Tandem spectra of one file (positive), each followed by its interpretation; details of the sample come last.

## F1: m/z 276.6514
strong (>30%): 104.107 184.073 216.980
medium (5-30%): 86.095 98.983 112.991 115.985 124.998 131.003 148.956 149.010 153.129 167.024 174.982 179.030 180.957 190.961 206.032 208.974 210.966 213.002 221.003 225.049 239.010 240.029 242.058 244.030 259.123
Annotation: Unknown. RT = 404 s

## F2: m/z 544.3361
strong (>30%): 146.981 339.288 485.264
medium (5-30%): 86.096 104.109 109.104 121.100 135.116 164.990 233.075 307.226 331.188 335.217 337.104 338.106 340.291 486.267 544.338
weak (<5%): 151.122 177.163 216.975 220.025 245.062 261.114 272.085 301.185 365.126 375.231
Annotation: Ion C26H52NNaO7P+, likely [M+Na]+ of C26H52NO7P; structure open. Class: Glycerophospholipids. (p = 0.91). RT = 408 s.
Peaks:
- 544.338: C26H52NNaO7P+ (precursor)
- 485.264: C23H43NaO7P+ (C3H9N lost)
- 339.288: C21H39O3+
- 335.217: C18H32NaO4+
- 331.188: C13H32O7P+
- 307.226: C19H31O3+
- 177.163: C13H21+
- 146.981: C2H5NaO4P+
- 135.116: C10H15+
- 121.100: C9H13+
- 86.096: C5H12N+

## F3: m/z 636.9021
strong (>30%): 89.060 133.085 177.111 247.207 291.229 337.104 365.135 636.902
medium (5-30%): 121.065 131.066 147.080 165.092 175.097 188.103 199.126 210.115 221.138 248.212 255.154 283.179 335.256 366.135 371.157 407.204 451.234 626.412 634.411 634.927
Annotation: Small ions: 89.060 C4H9O2+. RT = 421 s

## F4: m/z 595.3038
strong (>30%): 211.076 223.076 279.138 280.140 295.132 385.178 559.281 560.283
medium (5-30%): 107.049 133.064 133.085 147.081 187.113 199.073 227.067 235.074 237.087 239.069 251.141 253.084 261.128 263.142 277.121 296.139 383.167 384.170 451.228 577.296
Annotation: Neutral losses: 2 H2O to 559.281. Small ions: 107.049 C7H7O+. RT = 422 s

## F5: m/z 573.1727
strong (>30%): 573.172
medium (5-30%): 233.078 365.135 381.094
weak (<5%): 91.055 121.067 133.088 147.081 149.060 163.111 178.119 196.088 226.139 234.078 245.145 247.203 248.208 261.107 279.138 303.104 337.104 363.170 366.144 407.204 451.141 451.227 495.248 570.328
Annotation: Ion C30H30NaO10+, likely [M+Na]+ of C30H30O10; structure open. (p = 0.72). RT = 423 s.
Chance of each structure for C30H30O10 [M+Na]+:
- O=C(OCCOCCOC(=O)c1ccccc1C(=O)OCCOCCOC(=O)c1ccccc1)c1ccccc1 (in silico) 21%
- not listed 79%
Peaks:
- 573.172: C30H30NaO10+ (precursor)
- 363.170: C25H24NaO+
- 337.104: C18H18NaO5+
- 303.104: C11H20NaO8+
- 279.138: C19H19O2+
- 233.078: C11H14NaO4+
- 163.111: C11H15O+
- 149.060: C9H9O2+
- 147.081: C10H11O+
- 91.055: C7H7+

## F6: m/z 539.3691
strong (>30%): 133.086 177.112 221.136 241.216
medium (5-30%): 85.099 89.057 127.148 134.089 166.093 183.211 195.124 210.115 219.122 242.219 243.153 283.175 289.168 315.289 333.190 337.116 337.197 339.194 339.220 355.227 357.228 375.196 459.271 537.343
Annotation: Small ions: 133.086 C6H13O3+, 127.148 C9H19+. RT = 443 s

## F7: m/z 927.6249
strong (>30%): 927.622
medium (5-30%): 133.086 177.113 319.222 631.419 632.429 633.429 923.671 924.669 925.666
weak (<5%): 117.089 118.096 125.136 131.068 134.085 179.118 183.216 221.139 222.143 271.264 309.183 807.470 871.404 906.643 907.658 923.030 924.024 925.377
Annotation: Small ions: 133.086 C6H13O3+, 118.096 C4H12N3O+. RT = 447 s

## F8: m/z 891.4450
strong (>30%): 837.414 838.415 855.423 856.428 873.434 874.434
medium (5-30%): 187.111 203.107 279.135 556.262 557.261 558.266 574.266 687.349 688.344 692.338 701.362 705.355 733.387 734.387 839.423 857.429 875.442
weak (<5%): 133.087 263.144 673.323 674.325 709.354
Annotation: Neutral losses: H2O to 873.434, 2 H2O to 855.423, 3 H2O to 837.414. RT = 458 s

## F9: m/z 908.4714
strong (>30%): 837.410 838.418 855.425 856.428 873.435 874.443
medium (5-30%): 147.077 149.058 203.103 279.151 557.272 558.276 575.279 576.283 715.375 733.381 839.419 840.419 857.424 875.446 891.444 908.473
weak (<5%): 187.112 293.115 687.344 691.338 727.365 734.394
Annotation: Neutral losses: NH3 to 891.444, H2O + NH3 to 873.435. RT = 458 s

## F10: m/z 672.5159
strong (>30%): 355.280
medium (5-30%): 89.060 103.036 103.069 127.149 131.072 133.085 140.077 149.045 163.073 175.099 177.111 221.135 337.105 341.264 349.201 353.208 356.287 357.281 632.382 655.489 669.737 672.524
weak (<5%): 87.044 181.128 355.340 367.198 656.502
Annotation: Neutral losses: NH3 to 655.489. Small ions: 149.045 C6H5N4O+, 89.060 C4H9O2+. RT = 460 s

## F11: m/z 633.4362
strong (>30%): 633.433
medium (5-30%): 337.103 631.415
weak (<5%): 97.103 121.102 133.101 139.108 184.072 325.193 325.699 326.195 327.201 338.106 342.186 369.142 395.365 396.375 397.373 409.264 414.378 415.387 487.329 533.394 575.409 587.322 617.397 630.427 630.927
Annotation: Small ions: 133.101 C10H13+, 121.102 C9H13+. RT = 468 s

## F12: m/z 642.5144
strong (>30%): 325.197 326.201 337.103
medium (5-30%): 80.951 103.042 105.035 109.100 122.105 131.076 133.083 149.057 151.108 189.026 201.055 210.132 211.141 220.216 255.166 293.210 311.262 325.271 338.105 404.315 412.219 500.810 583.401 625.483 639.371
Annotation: Small ions: 151.108 C5H15N2O3+, 109.100 C8H13+. RT = 483 s

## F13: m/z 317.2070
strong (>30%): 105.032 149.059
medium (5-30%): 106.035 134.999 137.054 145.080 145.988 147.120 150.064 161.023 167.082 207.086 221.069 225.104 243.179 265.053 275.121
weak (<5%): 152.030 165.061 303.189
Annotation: Tentative formulas, best first: C15H29N2O5+ (36% of fragment height). RT = 489 s

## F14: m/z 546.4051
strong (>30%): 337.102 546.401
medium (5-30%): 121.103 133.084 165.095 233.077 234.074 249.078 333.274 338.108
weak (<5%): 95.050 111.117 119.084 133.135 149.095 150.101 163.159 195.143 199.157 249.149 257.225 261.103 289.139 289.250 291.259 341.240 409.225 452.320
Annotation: Small ions: 111.117 C8H15+. RT = 504 s

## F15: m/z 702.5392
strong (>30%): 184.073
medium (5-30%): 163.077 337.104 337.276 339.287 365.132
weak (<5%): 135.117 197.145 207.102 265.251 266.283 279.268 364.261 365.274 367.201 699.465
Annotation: Tentative composition C39H77NO7P+. Class: Glycerophospholipids. (p = 0.74). RT = 518 s.
Peaks:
- 339.287: C21H39O3+
- 184.073: C5H15NO4P+

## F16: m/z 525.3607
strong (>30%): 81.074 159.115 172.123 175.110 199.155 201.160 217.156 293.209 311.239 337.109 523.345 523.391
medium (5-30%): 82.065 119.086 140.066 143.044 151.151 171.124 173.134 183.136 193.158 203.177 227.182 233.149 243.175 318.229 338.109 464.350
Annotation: Small ions: 143.044 C5H7N2O3+, 119.086 C9H11+, 82.065 C5H8N+. RT = 538 s

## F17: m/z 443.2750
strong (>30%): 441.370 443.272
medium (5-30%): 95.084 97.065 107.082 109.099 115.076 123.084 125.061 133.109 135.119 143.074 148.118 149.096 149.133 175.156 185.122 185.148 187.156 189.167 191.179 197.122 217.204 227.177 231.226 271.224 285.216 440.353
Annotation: Small ions: 149.133 C11H17+, 149.096 C10H13O+, 97.065 C6H9O+. RT = 576 s

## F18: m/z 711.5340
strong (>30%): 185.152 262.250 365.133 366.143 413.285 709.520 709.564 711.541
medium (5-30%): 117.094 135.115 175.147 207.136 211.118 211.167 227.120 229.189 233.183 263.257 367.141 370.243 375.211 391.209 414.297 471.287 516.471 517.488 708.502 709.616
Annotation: Not annotated. RT = 607 s

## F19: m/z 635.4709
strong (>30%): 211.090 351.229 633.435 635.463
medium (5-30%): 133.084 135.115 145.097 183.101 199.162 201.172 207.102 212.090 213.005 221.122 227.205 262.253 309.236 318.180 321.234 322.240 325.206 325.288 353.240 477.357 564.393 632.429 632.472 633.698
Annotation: Not annotated. RT = 607 s

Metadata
Sample origin: Homo sapiens
MS platform: maXis
Study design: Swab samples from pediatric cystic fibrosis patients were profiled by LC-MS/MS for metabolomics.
Clinical group: pediatric cystic fibrosis
Method: maXis LC-MS/MS
Dataset: Pediatric CF samples
Tags: Cystic fibrosis, pediatric
Repository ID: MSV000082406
